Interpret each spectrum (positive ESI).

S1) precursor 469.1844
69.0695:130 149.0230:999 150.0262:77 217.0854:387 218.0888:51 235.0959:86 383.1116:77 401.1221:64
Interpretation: Ion formula probably C26H29O8+. Estimated probability 0.58. It comes off at 17.4 min.
Assigned peaks: 69.0695: C5H9+ | 149.0230: C8H5O3+ | 217.0854: C13H13O3+ | 235.0959: C13H15O4+ | 383.1116: C21H19O7+ (loss of C5H10O) | 401.1221: C21H21O8+ (loss of C5H8)

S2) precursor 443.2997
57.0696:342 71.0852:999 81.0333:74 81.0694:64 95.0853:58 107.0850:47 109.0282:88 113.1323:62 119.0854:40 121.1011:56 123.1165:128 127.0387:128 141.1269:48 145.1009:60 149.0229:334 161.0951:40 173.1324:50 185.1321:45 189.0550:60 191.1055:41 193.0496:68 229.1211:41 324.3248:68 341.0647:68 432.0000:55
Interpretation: Ion formula probably C24H43O7+. Estimated probability 0.78. It comes off at 17.4 min.
Assigned peaks: 57.0696: C4H9+ | 71.0852: C5H11+ | 81.0333: C5H5O+ | 81.0694: C6H9+ | 95.0853: C7H11+ | 107.0850: C8H11+ | 109.0282: C6H5O2+ | 113.1323: C8H17+ | 119.0854: C9H11+ | 121.1011: C9H13+ | 123.1165: C9H15+ | 127.0387: C6H7O3+ | 141.1269: C9H17O+ | 145.1009: C11H13+ | 149.0229: C8H5O3+ | 161.0951: C11H13O+ | 173.1324: C13H17+ | 185.1321: C14H17+ | 189.0550: C11H9O3+ | 191.1055: C12H15O2+ | 193.0496: C10H9O4+ | 229.1211: C15H17O2+

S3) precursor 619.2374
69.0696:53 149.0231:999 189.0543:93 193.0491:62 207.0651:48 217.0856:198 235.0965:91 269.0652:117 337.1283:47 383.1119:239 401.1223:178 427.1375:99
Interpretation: Ion formula probably C31H39O13+. Estimated probability 0.76. It comes off at 17.0 min.
Assigned peaks: 69.0696: C5H9+ | 149.0231: C8H5O3+ | 189.0543: C11H9O3+ | 193.0491: C10H9O4+ | 207.0651: C11H11O4+ | 217.0856: C13H13O3+ | 235.0965: C13H15O4+ | 269.0652: C12H13O7+ | 337.1283: C17H21O7+ | 383.1119: C21H19O7+ | 401.1223: C21H21O8+ | 427.1375: C23H23O8+

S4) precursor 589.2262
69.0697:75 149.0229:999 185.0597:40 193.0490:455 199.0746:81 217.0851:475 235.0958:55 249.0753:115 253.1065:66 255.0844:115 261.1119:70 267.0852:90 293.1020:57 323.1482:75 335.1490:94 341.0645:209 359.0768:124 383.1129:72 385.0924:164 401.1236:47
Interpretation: C30H37O12+; most likely C30H36O12 as [M+H]+. No structure assigned. Estimated probability 0.76. It comes off at 17.2 min.
Assigned peaks: 69.0697: C5H9+ | 149.0229: C8H5O3+ | 185.0597: C12H9O2+ | 193.0490: C10H9O4+ | 199.0746: C13H11O2+ | 217.0851: C13H13O3+ | 235.0958: C13H15O4+ | 249.0753: C13H13O5+ | 253.1065: C13H17O5+ | 261.1119: C15H17O4+ | 267.0852: C13H15O6+ | 293.1020: C15H17O6+ | 323.1482: C17H23O6+ | 335.1490: C18H23O6+ | 341.0645: C18H13O7+

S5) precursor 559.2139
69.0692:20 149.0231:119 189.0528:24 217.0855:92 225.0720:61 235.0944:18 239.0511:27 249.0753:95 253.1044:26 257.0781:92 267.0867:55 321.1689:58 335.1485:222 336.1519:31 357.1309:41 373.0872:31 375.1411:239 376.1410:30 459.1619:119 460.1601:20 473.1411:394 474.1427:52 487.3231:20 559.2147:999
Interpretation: C27H36NaO11+; most likely C27H36O11 as [M+Na]+. No structure assigned. Estimated probability 0.86. It comes off at 17.3 min.
Assigned peaks: 69.0692: C5H9+ | 149.0231: C8H5O3+ | 217.0855: C13H13O3+ | 225.0720: C9H14NaO5+ | 239.0511: C9H12NaO6+ | 249.0753: C13H13O5+ | 253.1044: C11H18NaO5+ | 257.0781: C13H14NaO4+ | 321.1689: C18H25O5+ | 335.1485: C18H23O6+ | 357.1309: C18H22NaO6+ | 373.0872: C17H18NaO8+ | 375.1411: C18H24NaO7+ | 459.1619: C22H28NaO9+ | 473.1411: C22H26NaO10+ (loss of C5H10O) | 559.2147: C27H36NaO11+ (precursor)

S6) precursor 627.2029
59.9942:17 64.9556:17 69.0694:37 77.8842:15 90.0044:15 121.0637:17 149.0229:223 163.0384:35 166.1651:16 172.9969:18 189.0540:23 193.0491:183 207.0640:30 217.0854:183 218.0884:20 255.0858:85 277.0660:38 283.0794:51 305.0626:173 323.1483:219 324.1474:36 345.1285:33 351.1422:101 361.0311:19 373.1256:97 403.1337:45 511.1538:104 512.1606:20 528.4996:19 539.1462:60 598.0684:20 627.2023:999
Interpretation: C30H36NaO13+; most likely C30H36O13 as [M+Na]+. No structure assigned. Estimated probability 0.81. It comes off at 17.1 min.
Assigned peaks: 69.0694: C5H9+ | 121.0637: C8H9O+ | 149.0229: C8H5O3+ | 163.0384: C9H7O3+ | 189.0540: C11H9O3+ | 193.0491: C10H9O4+ | 207.0640: C11H11O4+ | 217.0854: C13H13O3+ | 255.0858: C12H15O6+ | 283.0794: C13H15O7+ | 305.0626: C13H14NaO7+ | 323.1483: C17H23O6+ | 324.1474: C22H21NaO+• | 351.1422: C18H23O7+ | 361.0311: C18H10NaO7+ | 373.1256: C18H22NaO7+ | 627.2023: C30H36NaO13+ (precursor)

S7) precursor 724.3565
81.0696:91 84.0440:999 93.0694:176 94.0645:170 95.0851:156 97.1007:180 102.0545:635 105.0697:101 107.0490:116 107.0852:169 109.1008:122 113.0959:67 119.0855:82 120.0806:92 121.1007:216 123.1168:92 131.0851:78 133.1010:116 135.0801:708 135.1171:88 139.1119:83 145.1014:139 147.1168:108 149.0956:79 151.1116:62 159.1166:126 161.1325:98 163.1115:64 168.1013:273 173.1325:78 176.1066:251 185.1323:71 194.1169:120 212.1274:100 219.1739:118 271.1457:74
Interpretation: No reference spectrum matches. Tentative formulas, best first: C33H60NO12P2+ 0.54; C33H58NO14S+ 0.11. If C33H60NO12P2+: fragments: 271.1457 C14H24O3P+, 219.1739 C15H23O+, 212.1274 C11H18NO3+, 194.1169 C11H16NO2+, 185.1323 C14H17+, 176.1066 C11H14NO+, 173.1325 C13H17+, 168.1013 C9H14NO2+, 163.1115 C11H15O+, 161.1325 C12H17+, 159.1166 C12H15+, 151.1116 C10H15O+, 149.0956 C10H13O+, 147.1168 C11H15+, 145.1014 C11H13+, 139.1119 C9H15O+, 135.1171 C10H15+, 135.0801 C9H11O+, 133.1010 C10H13+, 131.0851 C10H11+, 123.1168 C9H15+, 121.1007 C9H13+, 120.0806 C8H10N+, 119.0855 C9H11+, 113.0959 C7H13O+, 109.1008 C8H13+, 107.0852 C8H11+, 107.0490 C7H7O+, 105.0697 C8H9+, 102.0545 C4H8NO2+, 97.1007 C7H13+, 95.0851 C7H11+, 94.0645 C6H8N+, 93.0694 C7H9+, 84.0440 C4H6NO+, 81.0696 C6H9+. It comes off at 17.2 min.

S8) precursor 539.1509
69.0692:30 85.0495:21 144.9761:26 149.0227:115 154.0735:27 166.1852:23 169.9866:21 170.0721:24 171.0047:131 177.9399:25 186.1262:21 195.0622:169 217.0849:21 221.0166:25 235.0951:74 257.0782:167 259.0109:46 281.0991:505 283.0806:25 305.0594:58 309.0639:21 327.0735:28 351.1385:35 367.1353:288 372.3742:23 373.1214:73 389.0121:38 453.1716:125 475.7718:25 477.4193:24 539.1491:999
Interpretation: C26H28NaO11+; most likely C26H28O11 as [M+Na]+. No structure assigned. Estimated probability 0.83. It comes off at 17.1 min.
Possible structures for C26H28O11 [M+Na]+ (probability): O=C1OCCOCCOCCOC(=O)c2ccccc2C(=O)OCCOCCOC(=O)c2ccccc21 (in silico) 10% | something else 90%
Assigned peaks: 69.0692: C5H9+ | 144.9761: C4HO6+ | 149.0227: C8H5O3+ | 195.0622: C8H12NaO4+ | 217.0849: C13H13O3+ | 235.0951: C13H15O4+ | 257.0782: C13H14NaO4+ | 281.0991: C12H18NaO6+ | 283.0806: C13H15O7+ | 389.0121: C17H9O11+ | 539.1491: C26H28NaO11+ (precursor)

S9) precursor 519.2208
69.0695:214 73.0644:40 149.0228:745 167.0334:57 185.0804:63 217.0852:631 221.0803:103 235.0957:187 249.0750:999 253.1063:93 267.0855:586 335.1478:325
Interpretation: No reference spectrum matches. Tentative formulas, best first: C27H35O10+ 0.78. If C27H35O10+: fragment formulas: 335.1478 C18H23O6+, 267.0855 C13H15O6+, 253.1063 C13H17O5+, 249.0750 C13H13O5+, 235.0957 C13H15O4+, 221.0803 C12H13O4+, 217.0852 C13H13O3+, 185.0804 C9H13O4+, 167.0334 C8H7O4+, 149.0228 C8H5O3+, 73.0644 C4H9O+, 69.0695 C5H9+. It comes off at 17.3 min.

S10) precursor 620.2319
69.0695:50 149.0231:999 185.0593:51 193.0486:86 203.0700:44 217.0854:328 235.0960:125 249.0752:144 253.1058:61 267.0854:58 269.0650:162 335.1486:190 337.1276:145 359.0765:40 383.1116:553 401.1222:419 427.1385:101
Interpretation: C30H38NO13+; most likely C30H34O13 as [M+NH4]+. No structure assigned. Estimated probability 0.88. It comes off at 17.2 min.
Assigned peaks: 69.0695: C5H9+ | 149.0231: C8H5O3+ | 185.0593: C12H9O2+ | 193.0486: C10H9O4+ | 203.0700: C12H11O3+ | 217.0854: C13H13O3+ | 235.0960: C13H15O4+ | 249.0752: C13H13O5+ | 253.1058: C13H17O5+ | 267.0854: C13H15O6+ | 269.0650: C12H13O7+ | 335.1486: C18H23O6+ | 337.1276: C17H21O7+ | 383.1116: C21H19O7+ | 401.1222: C21H21O8+ | 427.1385: C23H23O8+

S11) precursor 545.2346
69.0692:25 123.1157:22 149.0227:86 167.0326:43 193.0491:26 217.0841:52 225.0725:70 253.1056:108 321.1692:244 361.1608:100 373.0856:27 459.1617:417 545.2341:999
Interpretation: C27H38NaO10+; most likely C27H38O10 as [M+Na]+. No structure assigned. Estimated probability 0.86. It comes off at 17.5 min.
Assigned peaks: 69.0692: C5H9+ | 123.1157: C9H15+ | 149.0227: C8H5O3+ | 167.0326: C8H7O4+ | 193.0491: C10H9O4+ | 225.0725: C9H14NaO5+ | 253.1056: C13H17O5+ | 321.1692: C18H25O5+ | 361.1608: C18H26NaO6+ | 459.1617: C22H28NaO9+ (loss of C5H10O) | 545.2341: C27H38NaO10+ (precursor)

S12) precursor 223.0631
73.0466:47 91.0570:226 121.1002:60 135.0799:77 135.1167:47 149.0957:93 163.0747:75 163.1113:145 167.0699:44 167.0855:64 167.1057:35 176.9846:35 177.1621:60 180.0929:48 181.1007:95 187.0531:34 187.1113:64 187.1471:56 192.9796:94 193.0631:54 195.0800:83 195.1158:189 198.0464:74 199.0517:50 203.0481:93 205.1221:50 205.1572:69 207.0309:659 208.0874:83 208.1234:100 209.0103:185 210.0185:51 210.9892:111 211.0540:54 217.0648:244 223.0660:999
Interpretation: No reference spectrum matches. No formula scored well. By mass alone: 135.0799 C9H11O+. It comes off at 17.4 min.

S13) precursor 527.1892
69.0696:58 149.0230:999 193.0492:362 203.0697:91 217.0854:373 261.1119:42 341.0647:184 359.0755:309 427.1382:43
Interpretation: Ion formula probably C28H31O10+. Estimated probability 0.69. It comes off at 17.2 min.
Assigned peaks: 69.0696: C5H9+ | 149.0230: C8H5O3+ | 193.0492: C10H9O4+ | 203.0697: C12H11O3+ | 217.0854: C13H13O3+ | 261.1119: C15H17O4+ | 341.0647: C18H13O7+ | 359.0755: C18H15O8+ | 427.1382: C23H23O8+

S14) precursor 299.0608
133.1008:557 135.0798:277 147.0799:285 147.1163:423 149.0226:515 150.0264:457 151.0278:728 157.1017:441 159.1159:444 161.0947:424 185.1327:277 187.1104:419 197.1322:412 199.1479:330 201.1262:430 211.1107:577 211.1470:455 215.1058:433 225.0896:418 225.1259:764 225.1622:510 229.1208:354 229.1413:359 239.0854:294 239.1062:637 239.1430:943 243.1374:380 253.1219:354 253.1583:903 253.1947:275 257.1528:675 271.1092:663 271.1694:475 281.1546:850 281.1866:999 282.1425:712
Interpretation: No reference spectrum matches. No formula scored well. It comes off at 17.4 min.

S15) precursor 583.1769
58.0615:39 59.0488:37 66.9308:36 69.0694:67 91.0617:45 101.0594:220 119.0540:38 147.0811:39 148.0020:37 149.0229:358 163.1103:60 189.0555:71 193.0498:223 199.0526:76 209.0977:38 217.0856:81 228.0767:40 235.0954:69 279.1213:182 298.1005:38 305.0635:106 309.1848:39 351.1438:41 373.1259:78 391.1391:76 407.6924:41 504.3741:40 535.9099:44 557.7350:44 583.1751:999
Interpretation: Ion formula probably C28H32NaO12+. A better scan would help confirm this. Estimated probability 0.88. It comes off at 17.2 min.
Assigned peaks: 59.0488: C3H7O+ | 69.0694: C5H9+ | 101.0594: C5H9O2+ | 149.0229: C8H5O3+ | 163.1103: C11H15O+ | 193.0498: C10H9O4+ | 217.0856: C13H13O3+ | 228.0767: C14H12O3+• | 235.0954: C13H15O4+ | 279.1213: C15H19O5+ | 309.1848: C21H25O2+ | 351.1438: C18H23O7+ | 583.1751: C28H32NaO12+ (precursor)

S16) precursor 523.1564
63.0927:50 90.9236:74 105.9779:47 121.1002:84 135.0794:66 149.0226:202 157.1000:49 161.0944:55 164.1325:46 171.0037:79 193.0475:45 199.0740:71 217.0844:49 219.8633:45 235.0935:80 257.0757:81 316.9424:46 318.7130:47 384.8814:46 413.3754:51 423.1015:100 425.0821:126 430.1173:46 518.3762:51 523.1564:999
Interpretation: Ion formula probably C26H28NaO10+. A better scan would help confirm this. It comes off at 17.2 min.

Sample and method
Source given for the study: environmental samples
Mass spectrometer: Q Exactive
Preparation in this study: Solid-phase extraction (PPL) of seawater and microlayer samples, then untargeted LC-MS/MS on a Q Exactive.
Extract: solid-phase extraction (PPL)
Setting: seaspray mesocosm
Material: dissolved organic matter
Title: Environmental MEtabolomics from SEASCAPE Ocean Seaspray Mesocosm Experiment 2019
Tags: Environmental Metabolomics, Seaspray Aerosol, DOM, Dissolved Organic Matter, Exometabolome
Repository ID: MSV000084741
